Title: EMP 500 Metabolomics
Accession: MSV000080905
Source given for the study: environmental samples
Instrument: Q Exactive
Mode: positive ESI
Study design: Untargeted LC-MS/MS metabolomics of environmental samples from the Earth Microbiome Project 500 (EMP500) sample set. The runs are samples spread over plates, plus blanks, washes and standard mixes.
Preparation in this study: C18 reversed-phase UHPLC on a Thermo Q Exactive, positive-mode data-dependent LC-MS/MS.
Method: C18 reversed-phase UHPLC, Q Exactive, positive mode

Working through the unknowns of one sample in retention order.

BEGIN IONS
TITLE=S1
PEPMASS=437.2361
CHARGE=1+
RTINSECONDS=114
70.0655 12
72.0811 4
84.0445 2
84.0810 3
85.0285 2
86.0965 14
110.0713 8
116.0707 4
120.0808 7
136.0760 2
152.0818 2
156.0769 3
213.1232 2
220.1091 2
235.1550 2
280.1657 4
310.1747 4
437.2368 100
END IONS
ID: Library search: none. Formula: undetermined. Small ions: 120.0808 C8H10N+, 116.0707 C5H10NO2+, 86.0965 C5H12N+, 72.0811 C4H10N+, 70.0655 C4H8N+.

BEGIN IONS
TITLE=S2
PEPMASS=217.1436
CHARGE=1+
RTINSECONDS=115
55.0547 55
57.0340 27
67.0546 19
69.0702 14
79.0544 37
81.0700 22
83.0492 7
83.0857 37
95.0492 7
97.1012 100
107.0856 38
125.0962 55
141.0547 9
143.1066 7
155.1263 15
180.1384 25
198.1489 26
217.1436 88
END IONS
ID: Fragments: 125.0962 C8H13O+, 107.0856 C8H11+, 97.1012 C7H13+, 83.0857 C6H11+, 79.0544 C6H7+, 55.0547 C4H7+. A weak lead: MG 8:0;O, C11H22O5, [M+H-H2O]+.

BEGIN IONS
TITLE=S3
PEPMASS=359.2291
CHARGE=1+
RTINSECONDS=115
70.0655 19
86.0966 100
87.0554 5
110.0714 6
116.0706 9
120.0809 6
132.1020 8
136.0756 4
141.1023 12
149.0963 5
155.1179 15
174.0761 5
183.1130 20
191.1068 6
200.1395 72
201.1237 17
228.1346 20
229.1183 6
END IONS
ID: [M+H]+ of C16H30N4O5; a weak lead is Asn-Leu-Ile, CCC(C)C(NC(=O)C(CC(C)C)NC(=O)C(N)CC(N)=O)C(=O)O or something close to it. Class: Polypeptides.

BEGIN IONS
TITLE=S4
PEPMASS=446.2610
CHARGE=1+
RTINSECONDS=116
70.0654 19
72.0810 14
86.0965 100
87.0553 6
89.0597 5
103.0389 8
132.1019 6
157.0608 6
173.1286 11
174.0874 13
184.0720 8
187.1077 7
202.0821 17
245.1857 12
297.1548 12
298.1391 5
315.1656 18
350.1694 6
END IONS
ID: Fragment formulas: 315.1656 C13H23N4O5+, 202.0821 C7H12N3O4+, 174.0874 C6H12N3O3+, 86.0965 C5H12N+, 72.0810 C4H10N+, 70.0654 C4H8N+. C19H36N5O7+; most likely C19H35N5O7 as [M+H]+. No structure assigned.

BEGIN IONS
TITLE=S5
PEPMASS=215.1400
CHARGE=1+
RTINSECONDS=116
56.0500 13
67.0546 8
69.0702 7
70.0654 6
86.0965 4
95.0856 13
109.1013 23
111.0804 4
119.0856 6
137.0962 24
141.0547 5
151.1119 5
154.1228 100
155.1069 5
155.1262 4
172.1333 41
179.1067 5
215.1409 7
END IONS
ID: [M+H]+ of C10H18N2O3, probably Dethiobiotin, CC1NC(=O)NC1CCCCCC(=O)O.
Candidates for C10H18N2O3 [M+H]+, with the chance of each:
- Dethiobiotin, CC1NC(=O)NC1CCCCCC(=O)O: 77%
- none of these: 23%

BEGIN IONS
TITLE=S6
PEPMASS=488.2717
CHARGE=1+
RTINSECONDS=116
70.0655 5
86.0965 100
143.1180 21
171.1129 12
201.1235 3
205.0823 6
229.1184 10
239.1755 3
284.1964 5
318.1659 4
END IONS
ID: C21H38N5O8+; most likely C21H37N5O8 as [M+H]+. No structure assigned. A better scan would help confirm this.

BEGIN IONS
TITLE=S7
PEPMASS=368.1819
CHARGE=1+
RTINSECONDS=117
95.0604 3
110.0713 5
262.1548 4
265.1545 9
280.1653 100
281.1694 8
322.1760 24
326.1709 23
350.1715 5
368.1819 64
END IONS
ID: Best ion formula, uncertain: C17H26N3O6+.

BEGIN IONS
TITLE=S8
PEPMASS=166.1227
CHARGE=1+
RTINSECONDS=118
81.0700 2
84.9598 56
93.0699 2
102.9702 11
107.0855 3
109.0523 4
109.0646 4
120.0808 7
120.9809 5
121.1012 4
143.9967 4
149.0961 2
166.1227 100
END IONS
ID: Peaks explained: 121.1012 C9H13+, 120.0808 C8H10N+, 109.0646 C7H9O+. Ion formula C10H16NO+; adduct and structure open.

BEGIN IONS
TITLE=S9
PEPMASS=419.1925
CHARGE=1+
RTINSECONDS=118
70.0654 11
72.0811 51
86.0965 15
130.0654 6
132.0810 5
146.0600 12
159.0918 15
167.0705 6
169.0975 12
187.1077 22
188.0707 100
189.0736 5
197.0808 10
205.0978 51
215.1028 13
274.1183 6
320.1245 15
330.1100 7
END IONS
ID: [M+H]+ of C20H26N4O6; a weak lead is CC(C)C(N)C(=O)NC(CC(=O)O)C(=O)NC(Cc1c[nH]c2ccccc12)C(=O)O or something close to it. Class: Polypeptides.
Candidates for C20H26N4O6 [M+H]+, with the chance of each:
- CC(C)C(N)C(=O)NC(CC(=O)O)C(=O)NC(Cc1c[nH]c2ccccc12)C(=O)O: 42%
- none of these: 58%

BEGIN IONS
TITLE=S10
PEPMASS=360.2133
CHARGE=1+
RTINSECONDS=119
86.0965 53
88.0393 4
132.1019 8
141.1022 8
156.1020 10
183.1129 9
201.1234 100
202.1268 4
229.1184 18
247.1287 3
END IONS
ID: [M+H]+ of C16H29N3O6; a weak lead is Leu-Asp-Ile, CCC(C)C(NC(=O)C(CC(=O)O)NC(=O)C(N)CC(C)C)C(=O)O or something close to it.
Candidates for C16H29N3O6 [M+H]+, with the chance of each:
- Ile-Asp-Ile, CCC(C)C(N)C(=O)NC(CC(=O)O)C(=O)NC(C(=O)O)C(C)CC: 13%
- Leu-Asp-Ile, CCC(C)C(NC(=O)C(CC(=O)O)NC(=O)C(N)CC(C)C)C(=O)O: 8%
- Ile-Asp-Leu, CCC(C)C(N)C(=O)NC(CC(=O)O)C(=O)NC(CC(C)C)C(=O)O: 6%
- Leu-Asp-Leu, CC(C)CC(N)C(=O)NC(CC(=O)O)C(=O)NC(CC(C)C)C(=O)O: 6%
- none of these: 67%

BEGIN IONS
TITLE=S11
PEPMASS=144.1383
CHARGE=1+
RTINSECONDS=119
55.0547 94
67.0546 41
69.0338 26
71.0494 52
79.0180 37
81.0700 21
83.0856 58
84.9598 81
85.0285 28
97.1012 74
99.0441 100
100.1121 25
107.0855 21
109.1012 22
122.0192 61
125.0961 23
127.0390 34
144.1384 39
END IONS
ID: C8H18NO+; most likely C8H17NO as [M+H]+. No structure assigned.

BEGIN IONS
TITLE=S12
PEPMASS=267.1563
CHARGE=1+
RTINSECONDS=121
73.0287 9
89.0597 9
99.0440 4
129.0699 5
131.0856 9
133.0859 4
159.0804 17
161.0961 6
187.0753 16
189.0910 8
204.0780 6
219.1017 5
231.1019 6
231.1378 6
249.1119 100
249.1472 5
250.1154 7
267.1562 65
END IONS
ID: Best ion formula, uncertain: C13H24NaO4+. A better scan would help confirm this. Much of the strong signal is not assigned to this ion.

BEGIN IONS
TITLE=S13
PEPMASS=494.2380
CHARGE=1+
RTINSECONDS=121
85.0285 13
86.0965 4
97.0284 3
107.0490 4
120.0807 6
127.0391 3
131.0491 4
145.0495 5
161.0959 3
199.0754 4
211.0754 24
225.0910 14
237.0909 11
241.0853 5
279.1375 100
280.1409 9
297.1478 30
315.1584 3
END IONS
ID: Fragments: 297.1478 C19H21O3+, 225.0910 C15H13O2+, 211.0754 C14H11O2+, 85.0285 C4H5O2+. C25H36NO9+; most likely C25H32O9 as [M+NH4]+. No structure assigned. Much of the strong signal is not assigned to this ion.

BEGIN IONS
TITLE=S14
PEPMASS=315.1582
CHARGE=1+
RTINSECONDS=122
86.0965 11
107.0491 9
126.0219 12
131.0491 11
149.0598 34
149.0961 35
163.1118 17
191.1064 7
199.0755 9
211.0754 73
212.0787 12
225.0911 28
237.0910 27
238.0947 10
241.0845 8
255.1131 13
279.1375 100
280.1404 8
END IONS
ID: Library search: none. Formula: undetermined. Precursor loses 2 H2O to 279.1375. Small ions: 149.0961 C10H13O+, 86.0965 C5H12N+.

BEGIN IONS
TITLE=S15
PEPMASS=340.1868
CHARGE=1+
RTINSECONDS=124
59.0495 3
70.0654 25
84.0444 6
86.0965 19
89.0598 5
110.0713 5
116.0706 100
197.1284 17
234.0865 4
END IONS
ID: Main product ions: 116.0706 C5H10NO2+, 70.0654 C4H8N+. [M+H]+ of C16H25N3O5; a weak lead is CCC(C)C(NC(=O)C1CCC(=O)N1)C(=O)N1CCCC1C(=O)O or something close to it.
Candidates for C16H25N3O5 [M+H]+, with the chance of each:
- CCC(C)C(NC(=O)C1CCC(=O)N1)C(=O)N1CCCC1C(=O)O: 58%
- CC(C)CC(NC(=O)C1CCC(=O)N1)C(=O)N1CCCC1C(=O)O: 11%
- none of these: 31%

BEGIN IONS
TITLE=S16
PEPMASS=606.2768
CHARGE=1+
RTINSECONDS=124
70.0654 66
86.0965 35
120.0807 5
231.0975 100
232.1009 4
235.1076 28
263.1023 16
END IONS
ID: Best ion formula, uncertain: C28H40N5O10+.

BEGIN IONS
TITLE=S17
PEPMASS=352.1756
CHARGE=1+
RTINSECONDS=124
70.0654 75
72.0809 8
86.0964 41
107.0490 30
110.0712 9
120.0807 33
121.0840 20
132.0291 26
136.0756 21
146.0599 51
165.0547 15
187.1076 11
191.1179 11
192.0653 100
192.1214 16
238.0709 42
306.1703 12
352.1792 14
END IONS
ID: Fragment formulas: 192.0653 C10H10NO3+, 70.0654 C4H8N+. C18H26NO6+; most likely C18H25NO6 as [M+H]+. No structure assigned. Class: Carboxylic acids and derivatives.

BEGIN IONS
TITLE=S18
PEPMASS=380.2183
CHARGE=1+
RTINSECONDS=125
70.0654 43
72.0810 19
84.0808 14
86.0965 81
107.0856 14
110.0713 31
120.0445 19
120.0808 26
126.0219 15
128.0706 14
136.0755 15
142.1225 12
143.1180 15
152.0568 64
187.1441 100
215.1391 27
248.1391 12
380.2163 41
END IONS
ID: Fragment formulas: 215.1391 C10H19N2O3+, 187.1441 C9H19N2O2+, 120.0808 C8H10N+, 110.0713 C5H8N3+, 86.0965 C5H12N+, 70.0654 C4H8N+. Best ion formula, uncertain: C19H30N3O5+.
Candidates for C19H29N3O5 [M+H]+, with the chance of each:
- Thr-Leu-Phe, CC(C)CC(NC(=O)C(N)C(C)O)C(=O)NC(Cc1ccccc1)C(=O)O: 19%
- Thr-Ile-Phe, CCC(C)C(NC(=O)C(N)C(C)O)C(=O)NC(Cc1ccccc1)C(=O)O: 12%
- Leu-Thr-Phe, CC(C)CC(N)C(=O)NC(C(=O)NC(Cc1ccccc1)C(=O)O)C(C)O: 5%
- none of these: 64%

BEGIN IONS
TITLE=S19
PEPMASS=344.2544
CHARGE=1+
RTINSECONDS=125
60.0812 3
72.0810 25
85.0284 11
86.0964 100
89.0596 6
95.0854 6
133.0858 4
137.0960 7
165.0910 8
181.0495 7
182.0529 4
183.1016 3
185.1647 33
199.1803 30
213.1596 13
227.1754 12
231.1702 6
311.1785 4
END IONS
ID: Assigned ions: 199.1803 C11H23N2O+, 185.1647 C10H21N2O+, 86.0964 C5H12N+. [M+H]+ of C17H33N3O4; a weak lead is Val-Leu-Ile, CCC(C)C(NC(=O)C(CC(C)C)NC(=O)C(N)C(C)C)C(=O)O or something close to it. Class: Polypeptides.
Candidates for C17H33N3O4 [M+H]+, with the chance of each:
- Val-Ile-Ile, CCC(C)C(NC(=O)C(NC(=O)C(N)C(C)C)C(C)CC)C(=O)O: 6%
- Val-Ile-Leu, CCC(C)C(NC(=O)C(N)C(C)C)C(=O)NC(CC(C)C)C(=O)O: 4%
- Val-Leu-Ile, CCC(C)C(NC(=O)C(CC(C)C)NC(=O)C(N)C(C)C)C(=O)O: 3%
- none of these: 87%

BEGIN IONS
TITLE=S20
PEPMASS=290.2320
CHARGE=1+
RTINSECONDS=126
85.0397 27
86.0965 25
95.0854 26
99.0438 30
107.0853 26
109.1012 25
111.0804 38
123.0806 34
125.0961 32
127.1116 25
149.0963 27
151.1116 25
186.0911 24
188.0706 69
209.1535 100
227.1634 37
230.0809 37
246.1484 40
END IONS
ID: Ion formula C15H32NO4+; adduct and structure open. A better scan would help confirm this.

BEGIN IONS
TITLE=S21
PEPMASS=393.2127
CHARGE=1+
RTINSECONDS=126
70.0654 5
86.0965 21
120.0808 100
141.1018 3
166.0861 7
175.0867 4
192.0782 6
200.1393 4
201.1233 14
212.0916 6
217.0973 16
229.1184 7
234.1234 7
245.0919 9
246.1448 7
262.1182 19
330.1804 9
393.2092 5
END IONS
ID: C19H29N4O5+; most likely C19H28N4O5 as [M+H]+. No structure assigned.
Candidates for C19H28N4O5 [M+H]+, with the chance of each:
- Phe-Asn-Ile, CCC(C)C(NC(=O)C(CC(N)=O)NC(=O)C(N)Cc1ccccc1)C(=O)O: 12%
- Phe-Asn-Leu, CC(C)CC(NC(=O)C(CC(N)=O)NC(=O)C(N)Cc1ccccc1)C(=O)O: 4%
- none of these: 84%

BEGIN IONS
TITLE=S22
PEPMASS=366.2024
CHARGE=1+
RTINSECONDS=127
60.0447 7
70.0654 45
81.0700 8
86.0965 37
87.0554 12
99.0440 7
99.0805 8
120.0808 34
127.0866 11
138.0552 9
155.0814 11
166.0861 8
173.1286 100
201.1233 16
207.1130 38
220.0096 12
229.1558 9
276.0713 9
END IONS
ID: [M+H]+ of C18H27N3O5; a weak lead is Ser-Ile-Phe, CCC(C)C(NC(=O)C(N)CO)C(=O)NC(Cc1ccccc1)C(=O)O or something close to it. Class: Polypeptides.
Candidates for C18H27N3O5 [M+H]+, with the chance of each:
- Leu-Ser-Phe, CC(C)CC(N)C(=O)NC(CO)C(=O)NC(Cc1ccccc1)C(=O)O: 4%
- Ser-Phe-Ile, CCC(C)C(NC(=O)C(Cc1ccccc1)NC(=O)C(N)CO)C(=O)O: 3%
- Ser-Ile-Phe, CCC(C)C(NC(=O)C(N)CO)C(=O)NC(Cc1ccccc1)C(=O)O: 3%
- none of these: 90%

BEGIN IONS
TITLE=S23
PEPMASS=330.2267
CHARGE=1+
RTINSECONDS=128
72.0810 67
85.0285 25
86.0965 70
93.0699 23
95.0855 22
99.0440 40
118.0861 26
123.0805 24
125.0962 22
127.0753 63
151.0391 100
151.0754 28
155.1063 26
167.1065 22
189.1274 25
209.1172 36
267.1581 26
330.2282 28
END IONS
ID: Best ion formula, uncertain: C17H32NO5+.
Candidates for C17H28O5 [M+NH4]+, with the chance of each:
- Arteether, CCOC1OC2OC3(C)CCC4C(C)CCC(C1C)C24OO3: 10%
- none of these: 90%

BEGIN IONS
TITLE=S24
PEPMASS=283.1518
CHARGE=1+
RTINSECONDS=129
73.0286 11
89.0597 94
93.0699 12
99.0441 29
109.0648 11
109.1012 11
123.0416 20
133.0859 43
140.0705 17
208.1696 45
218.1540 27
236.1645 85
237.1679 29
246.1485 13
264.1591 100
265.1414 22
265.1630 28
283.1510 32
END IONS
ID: Best ion formula, uncertain: C15H23O5+. A better scan would help confirm this. Much of the strong signal is not assigned to this ion.

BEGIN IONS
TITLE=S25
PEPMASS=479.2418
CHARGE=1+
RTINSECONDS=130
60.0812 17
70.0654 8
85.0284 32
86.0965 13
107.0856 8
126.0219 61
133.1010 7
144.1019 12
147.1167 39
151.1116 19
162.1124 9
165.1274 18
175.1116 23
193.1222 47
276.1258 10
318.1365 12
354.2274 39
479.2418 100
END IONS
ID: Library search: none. Formula: undetermined. Small ions: 147.1167 C11H15+, 107.0856 C8H11+, 86.0965 C5H12N+, 85.0284 C4H5O2+, 60.0812 C3H10N+.
